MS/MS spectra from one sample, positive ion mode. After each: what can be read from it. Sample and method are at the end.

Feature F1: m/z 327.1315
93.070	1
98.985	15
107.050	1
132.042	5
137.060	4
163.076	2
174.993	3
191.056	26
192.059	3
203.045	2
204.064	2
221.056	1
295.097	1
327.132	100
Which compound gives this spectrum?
Tentative composition C16H20N2NaO4+. Estimated probability 0.65. RT 10.0 min.
Chance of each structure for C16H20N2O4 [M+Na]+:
  Tomaymycin, CC=C1CC2C(OC)Nc3cc(O)c(OC)cc3C(=O)N2C1, p=0.22
  not listed, p=0.78
Peaks:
  132.042: C6H7NNaO+ (loss of C10H13NO3)
  137.060: C8H9O2+ (loss of C8H11N2NaO2)
  163.076: C10H11O2+ (loss of C6H9N2NaO2)
  191.056: C8H10NNaO3+•
  203.045: C10H7N2O3+ (loss of C6H13NaO)
  204.064: C9H11NNaO3+ (loss of C7H9NO)
  327.132: C16H20N2NaO4+ (precursor)

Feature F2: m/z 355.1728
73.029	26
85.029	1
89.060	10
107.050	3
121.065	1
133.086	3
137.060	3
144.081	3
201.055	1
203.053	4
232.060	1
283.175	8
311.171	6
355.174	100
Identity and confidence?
C16H28NaO7+; most likely C16H28O7 as [M+Na]+. No structure assigned. Estimated probability 0.82. RT 10.0 min.
Peaks:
  73.029: C3H5O2+
  89.060: C4H9O2+
  107.050: C7H7O+
  133.086: C6H13O3+
  137.060: C8H9O2+
  203.053: C6H12NaO6+ (loss of C10H16O)
  355.174: C16H28NaO7+ (precursor)

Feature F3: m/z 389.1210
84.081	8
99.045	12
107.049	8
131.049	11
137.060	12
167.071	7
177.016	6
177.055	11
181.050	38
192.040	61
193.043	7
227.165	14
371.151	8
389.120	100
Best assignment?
Low-mass fragments fit 167.071 C9H11O3+, 107.049 C7H7O+, 99.045 C5H7O2+, 84.081 C5H10N+. RT 10.0 min.

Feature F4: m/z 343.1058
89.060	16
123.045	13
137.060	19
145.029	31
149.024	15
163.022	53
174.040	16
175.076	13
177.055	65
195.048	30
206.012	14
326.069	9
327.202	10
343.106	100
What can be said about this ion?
C16H20KN2O4+; most likely C16H20N2O4 as [M+K]+. No structure assigned. Likely class: Pyridines and derivatives. Another ion of the same compound would help confirm this. Estimated probability 0.85. RT 10.0 min.
Peaks:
  123.045: C7H7O2+
  137.060: C8H9O2+
  145.029: C9H5O2+ (loss of C7H15KN2O2)
  149.024: C8H5O3+ (loss of C8H15KN2O)
  175.076: C11H11O2+ (loss of C5H9KN2O2)
  177.055: C10H9O3+ (loss of C6H11KN2O)
  343.106: C16H20KN2O4+ (precursor)

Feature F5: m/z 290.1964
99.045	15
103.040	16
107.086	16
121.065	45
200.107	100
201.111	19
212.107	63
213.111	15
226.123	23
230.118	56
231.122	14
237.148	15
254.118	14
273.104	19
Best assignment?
Tentative composition C14H28NO5+. This spectrum alone may not be enough to confirm it. RT 10.0 min.

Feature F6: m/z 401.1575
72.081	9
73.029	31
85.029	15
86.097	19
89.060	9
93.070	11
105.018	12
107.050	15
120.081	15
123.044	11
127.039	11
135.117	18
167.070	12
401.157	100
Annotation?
Low-mass fragments fit 135.117 C10H15+, 127.039 C6H7O3+, 123.044 C7H7O2+, 120.081 C8H10N+, 107.050 C7H7O+, 105.018 C3H5O4+, 93.070 C7H9+, 89.060 C4H9O2+, 86.097 C5H12N+, 85.029 C4H5O2+, 73.029 C3H5O2+, 72.081 C4H10N+. RT 10.0 min.

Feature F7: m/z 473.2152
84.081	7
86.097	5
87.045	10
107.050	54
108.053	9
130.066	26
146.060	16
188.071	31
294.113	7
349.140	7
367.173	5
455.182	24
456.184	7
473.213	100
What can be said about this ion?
Low-mass fragments fit 130.066 C9H8N+, 107.050 C7H7O+, 87.045 C4H7O2+, 86.097 C5H12N+, 84.081 C5H10N+. RT 10.0 min.

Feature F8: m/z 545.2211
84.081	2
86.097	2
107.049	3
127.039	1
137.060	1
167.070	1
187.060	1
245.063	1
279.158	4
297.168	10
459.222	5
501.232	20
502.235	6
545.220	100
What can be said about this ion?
Precursor loses C3H2O3 to 459.222. Low-mass fragments fit 127.039 C6H7O3+, 107.049 C7H7O+, 86.097 C5H12N+, 84.081 C5H10N+. RT 10.0 min.

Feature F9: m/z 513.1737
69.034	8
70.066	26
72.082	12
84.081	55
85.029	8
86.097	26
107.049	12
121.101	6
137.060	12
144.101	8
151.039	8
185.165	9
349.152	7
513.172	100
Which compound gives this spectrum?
Low-mass fragments fit 151.039 C8H7O3+, 107.049 C7H7O+, 86.097 C5H12N+, 85.029 C4H5O2+, 84.081 C5H10N+, 72.082 C4H10N+, 70.066 C4H8N+, 69.034 C4H5O+. RT 10.0 min.

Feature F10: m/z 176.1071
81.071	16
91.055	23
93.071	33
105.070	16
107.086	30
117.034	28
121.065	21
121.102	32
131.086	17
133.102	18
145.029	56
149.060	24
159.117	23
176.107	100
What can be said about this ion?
Tentative composition C11H14NO+. Estimated probability 0.82. RT 10.1 min.
Peaks:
  81.071: C6H9+ (loss of C5H5NO)
  91.055: C7H7+ (loss of C4H7NO)
  93.071: C7H9+ (loss of C4H5NO)
  105.070: C8H9+ (loss of C3H5NO)
  107.086: C8H11+ (loss of C3H3NO)
  117.034: C8H5O+ (loss of C3H9N)
  121.065: C8H9O+ (loss of C3H5N)
  121.102: C9H13+ (loss of C2HNO)
  131.086: C10H11+ (loss of CH3NO)
  133.102: C10H13+ (loss of HNCO)
  176.107: C11H14NO+ (precursor)

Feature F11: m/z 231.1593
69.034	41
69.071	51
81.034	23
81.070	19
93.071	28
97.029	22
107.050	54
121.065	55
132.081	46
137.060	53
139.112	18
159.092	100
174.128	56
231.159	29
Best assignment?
Low-mass fragments fit 174.128 C12H16N+, 159.092 C10H11N2+, 132.081 C9H10N+, 81.070 C6H9+, 69.034 C4H5O+. RT 10.1 min.

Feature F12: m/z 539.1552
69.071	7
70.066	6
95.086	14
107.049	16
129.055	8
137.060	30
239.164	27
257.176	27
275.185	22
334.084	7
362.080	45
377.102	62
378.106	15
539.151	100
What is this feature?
Low-mass fragments fit 129.055 C6H9O3+, 107.049 C7H7O+, 95.086 C7H11+, 70.066 C4H8N+, 69.071 C5H9+. RT 10.1 min.

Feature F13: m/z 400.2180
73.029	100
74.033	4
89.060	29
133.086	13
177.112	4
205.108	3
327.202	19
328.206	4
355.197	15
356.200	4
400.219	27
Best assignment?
Tentative composition C16H34NO10+. Estimated probability 0.65. RT 10.1 min.
Chance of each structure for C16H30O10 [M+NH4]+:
  O=C(O)CCOCCOCCOCCOCCOCCOCCC(=O)O, p=0.38
  O=COCCOCCOCCOCCOCCOCCOCCOC=O (in silico), p=0.03
  not listed, p=0.59
Peaks:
  73.029: C3H5O2+
  89.060: C4H9O2+
  133.086: C6H13O3+
  400.219: C16H34NO10+ (precursor)

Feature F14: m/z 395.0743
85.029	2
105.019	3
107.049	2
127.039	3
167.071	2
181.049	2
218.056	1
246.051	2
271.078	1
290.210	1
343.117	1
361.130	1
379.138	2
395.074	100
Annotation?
Tentatively O=C(O)CC(=O)OCC1OC(OCc2ccccc2)C(O)C(O)C1O or a related isomer (C16H20O9, [M+K]+). Another ion of the same compound would help confirm this. Estimated probability 0.51. RT 10.1 min.
Peaks:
  85.029: C4H5O2+
  105.019: C3H5O4+
  107.049: C7H7O+
  127.039: C6H7O3+
  167.071: C9H11O3+
  181.049: C9H9O4+
  395.074: C16H20KO9+ (precursor)

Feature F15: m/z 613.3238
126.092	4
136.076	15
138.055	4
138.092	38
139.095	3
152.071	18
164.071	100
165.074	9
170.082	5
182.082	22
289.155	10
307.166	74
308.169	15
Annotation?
The ion at 307.166 would be the monomer if this is a proton-bound dimer. Low-mass fragments fit 152.071 C8H10NO2+, 138.092 C8H12NO+, 136.076 C8H10NO+. RT 10.1 min.

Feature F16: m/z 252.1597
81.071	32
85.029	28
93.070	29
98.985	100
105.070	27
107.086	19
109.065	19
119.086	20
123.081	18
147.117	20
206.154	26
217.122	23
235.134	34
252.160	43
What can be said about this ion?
Composition C14H22NO3+; not identified further. Estimated probability 0.99. RT 10.1 min.
Peaks:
  81.071: C6H9+ (loss of C8H13NO3)
  85.029: C4H5O2+ (loss of C10H17NO)
  93.070: C7H9+ (loss of C7H13NO3)
  105.070: C8H9+ (loss of C6H13NO3)
  107.086: C8H11+ (loss of C6H11NO3)
  109.065: C7H9O+ (loss of C7H13NO2)
  119.086: C9H11+ (loss of C5H11NO3)
  123.081: C8H11O+ (loss of C6H11NO2)
  147.117: C11H15+ (loss of C3H7NO3)
  206.154: C13H20NO+ (loss of CH2O2)
  235.134: C14H19O3+ (loss of NH3)
  252.160: C14H22NO3+ (precursor)

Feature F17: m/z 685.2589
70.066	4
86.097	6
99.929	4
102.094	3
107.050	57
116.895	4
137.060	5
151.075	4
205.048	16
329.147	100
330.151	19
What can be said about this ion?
Low-mass fragments fit 107.050 C7H7O+, 86.097 C5H12N+. RT 10.2 min.

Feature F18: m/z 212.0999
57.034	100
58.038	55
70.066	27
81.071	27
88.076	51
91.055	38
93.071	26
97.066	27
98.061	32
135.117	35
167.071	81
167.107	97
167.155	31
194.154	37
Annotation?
Low-mass fragments fit 135.117 C10H15+, 98.061 C5H8NO+, 88.076 C4H10NO+, 70.066 C4H8N+. RT 10.2 min.

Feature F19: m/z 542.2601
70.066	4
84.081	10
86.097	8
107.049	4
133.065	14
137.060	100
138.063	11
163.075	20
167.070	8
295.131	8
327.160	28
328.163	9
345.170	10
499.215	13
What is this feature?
Tentatively Secoisolariciresinol monoglucoside, COc1cc(CC(CO)C(COC2OC(CO)C(O)C(O)C2O)Cc2ccc(O)c(OC)c2)ccc1O or a related isomer (C26H36O11, [M+NH4]+). Likely class: Lignan glycosides. Estimated probability 0.52. RT 10.2 min.
Chance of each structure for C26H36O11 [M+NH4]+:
  Secoisolariciresinol monoglucoside, COc1cc(CC(CO)C(COC2OC(CO)C(O)C(O)C2O)Cc2ccc(O)c(OC)c2)ccc1O, p=0.41
  COc1cc(CC(CO)C(CO)Cc2ccc(OC3OC(CO)C(O)C(O)C3O)c(OC)c2)ccc1O, p=0.07
  not listed, p=0.52
Peaks:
  107.049: C7H7O+
  133.065: C9H9O+
  137.060: C8H9O2+
  163.075: C10H11O2+
  167.070: C9H11O3+

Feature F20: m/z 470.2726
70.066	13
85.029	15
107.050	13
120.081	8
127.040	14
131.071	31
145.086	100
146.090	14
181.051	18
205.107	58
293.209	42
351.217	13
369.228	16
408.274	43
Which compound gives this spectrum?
Low-mass fragments fit 145.086 C7H13O3+, 131.071 C6H11O3+, 127.040 C6H7O3+, 120.081 C8H10N+, 107.050 C7H7O+, 85.029 C4H5O2+, 70.066 C4H8N+. Ranked ion formulas (unconfirmed): C22H41NNaO8+, score 0.38. RT 10.2 min.

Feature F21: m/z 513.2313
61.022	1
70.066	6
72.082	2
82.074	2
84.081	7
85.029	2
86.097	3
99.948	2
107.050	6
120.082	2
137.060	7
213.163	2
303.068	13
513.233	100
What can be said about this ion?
Low-mass fragments fit 137.060 C8H9O2+, 120.082 C8H10N+, 107.050 C7H7O+, 86.097 C5H12N+, 84.081 C5H10N+. RT 10.2 min.

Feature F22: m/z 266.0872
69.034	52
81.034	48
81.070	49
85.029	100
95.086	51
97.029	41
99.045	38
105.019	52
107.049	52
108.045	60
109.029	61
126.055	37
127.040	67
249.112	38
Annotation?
C9H16NO8+; most likely C9H15NO8 as [M+H]+. No structure assigned. Estimated probability 0.80. RT 10.2 min.
Chance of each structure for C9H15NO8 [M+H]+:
  NC1OC(COC(=O)CC(=O)O)C(O)C(O)C1O (in silico), p=0.10
  NC1C(O)OC(COC(=O)CC(=O)O)C(O)C1O (in silico), p=0.03
  not listed, p=0.87
Peaks:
  69.034: C4H5O+ (loss of C5H11NO7)
  81.034: C5H5O+ (loss of C4H11NO7)
  81.070: C6H9+ (loss of C3H7NO8)
  85.029: C4H5O2+ (loss of C5H11NO6)
  95.086: C7H11+ (loss of C2H5NO8)
  97.029: C5H5O2+ (loss of C4H11NO6)
  99.045: C5H7O2+ (loss of C4H9NO6)
  105.019: C3H5O4+ (loss of C6H11NO4)
  107.049: C7H7O+ (loss of C2H9NO7)
  108.045: C6H6NO+ (loss of C3H10O7)
  109.029: C6H5O2+ (loss of C3H11NO6)
  126.055: C6H8NO2+ (loss of C3H8O6)
  127.040: C6H7O3+ (loss of C3H9NO5)

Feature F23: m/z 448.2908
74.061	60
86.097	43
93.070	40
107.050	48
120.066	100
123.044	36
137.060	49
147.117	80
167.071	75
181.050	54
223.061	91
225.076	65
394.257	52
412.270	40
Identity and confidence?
C22H42NO8+; most likely C22H41NO8 as [M+H]+. No structure assigned. A better scan would help confirm this. Estimated probability 0.77. RT 10.2 min.
Peaks:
  74.061: C3H8NO+
  86.097: C5H12N+
  93.070: C7H9+
  107.050: C7H7O+
  120.066: C4H10NO3+
  123.044: C7H7O2+
  137.060: C8H9O2+
  147.117: C11H15+
  167.071: C9H11O3+
  181.050: C9H9O4+
  223.061: C11H11O5+
  412.270: C22H38NO6+ (loss of 2 H2O)

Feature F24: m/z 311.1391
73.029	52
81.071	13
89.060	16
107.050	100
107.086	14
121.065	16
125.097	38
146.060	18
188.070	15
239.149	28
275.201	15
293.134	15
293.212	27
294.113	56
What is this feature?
Tentative composition C18H19N2O3+. Estimated probability 0.51. RT 10.2 min.
Chance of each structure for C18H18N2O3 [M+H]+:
  O=C(O)C(Cc1c[nH]c2ccccc12)NCc1ccc(O)cc1, p=0.14
  not listed, p=0.86
Peaks:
  73.029: C3H5O2+
  81.071: C6H9+
  107.050: C7H7O+
  107.086: C8H11+
  121.065: C8H9O+ (loss of C10H10N2O2)
  125.097: C8H13O+ (loss of C10H6N2O2)
  146.060: C9H8NO+ (loss of C9H11NO2)
  294.113: C18H16NO3+ (loss of NH3)

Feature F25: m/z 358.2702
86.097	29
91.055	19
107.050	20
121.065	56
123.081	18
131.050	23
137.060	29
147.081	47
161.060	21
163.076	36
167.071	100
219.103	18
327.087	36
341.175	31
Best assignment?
C18H36N3O4+; most likely C18H35N3O4 as [M+H]+. No structure assigned. A better scan would help confirm this. Estimated probability 0.90. RT 10.2 min.
Chance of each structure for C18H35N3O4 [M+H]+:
  Leu-leu-leu, CC(C)CC(N)C(=O)NC(CC(C)C)C(=O)NC(CC(C)C)C(=O)O, p=0.13
  Ile-Ile-Ile, CCC(C)C(N)C(=O)NC(C(=O)NC(C(=O)O)C(C)CC)C(C)CC, p=0.03
  not listed, p=0.84
Peaks:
  86.097: C5H12N+
  91.055: C7H7+
  107.050: C7H7O+
  121.065: C8H9O+
  123.081: C8H11O+
  131.050: C9H7O+
  137.060: C8H9O2+
  147.081: C10H11O+
  161.060: C10H9O2+ (loss of C8H27N3O2)
  163.076: C10H11O2+ (loss of C8H25N3O2)
  167.071: C9H11O3+ (loss of C9H25N3O)

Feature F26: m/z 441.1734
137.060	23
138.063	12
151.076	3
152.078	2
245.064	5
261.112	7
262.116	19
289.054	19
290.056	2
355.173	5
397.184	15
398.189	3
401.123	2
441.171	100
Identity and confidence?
Precursor loses CO2 to 397.184, C6H12O6 to 261.112. RT 10.2 min.

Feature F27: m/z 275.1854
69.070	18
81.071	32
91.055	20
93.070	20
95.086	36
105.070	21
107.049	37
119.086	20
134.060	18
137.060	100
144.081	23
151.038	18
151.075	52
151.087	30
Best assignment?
Tentative composition C14H27O5+. Estimated probability 0.88. RT 10.2 min.
Peaks:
  69.070: C5H9+
  81.071: C6H9+ (loss of C8H18O5)
  91.055: C7H7+ (loss of C7H20O5)
  93.070: C7H9+ (loss of C7H18O5)
  95.086: C7H11+ (loss of C7H16O5)
  105.070: C8H9+ (loss of C6H18O5)
  107.049: C7H7O+ (loss of C7H20O4)
  119.086: C9H11+ (loss of C5H16O5)
  137.060: C8H9O2+ (loss of C6H18O3)
  151.075: C9H11O2+ (loss of C5H16O3)

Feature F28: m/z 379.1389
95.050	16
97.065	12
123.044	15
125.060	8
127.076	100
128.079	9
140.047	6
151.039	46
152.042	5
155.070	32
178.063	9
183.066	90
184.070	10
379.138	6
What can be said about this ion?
C19H23O8+; most likely C19H22O8 as [M+H]+. No structure assigned. Estimated probability 0.77. RT 10.2 min.
Chance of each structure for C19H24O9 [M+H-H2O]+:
  COc1cc(C(O)C(CO)Oc2c(OC)cc(CO)cc2OC)cc(O)c1O (in silico), p=0.10
  not listed, p=0.90
Peaks:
  95.050: C6H7O+
  97.065: C6H9O+
  123.044: C7H7O2+
  125.060: C7H9O2+
  127.076: C7H11O2+
  151.039: C8H7O3+
  155.070: C8H11O3+
  183.066: C9H11O4+ (loss of C10H12O4)
  379.138: C19H23O8+ (precursor)

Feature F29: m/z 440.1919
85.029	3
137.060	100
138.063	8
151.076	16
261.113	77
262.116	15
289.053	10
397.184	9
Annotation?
Tentatively COc1cc(CCc2cc(O)cc(OC3OC(CO)C(O)C(O)C3O)c2)ccc1O or a related isomer (C21H26O9, [M+NH4]+). Likely class: Stilbenes. Estimated probability 0.52. RT 10.2 min.
Peaks:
  137.060: C8H9O2+
  151.076: C9H11O2+
  261.113: C15H17O4+ (loss of C6H13NO5)

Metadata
Source: Cyrtopodium glutiniferum
MS platform: Q Exactive Plus
Preparation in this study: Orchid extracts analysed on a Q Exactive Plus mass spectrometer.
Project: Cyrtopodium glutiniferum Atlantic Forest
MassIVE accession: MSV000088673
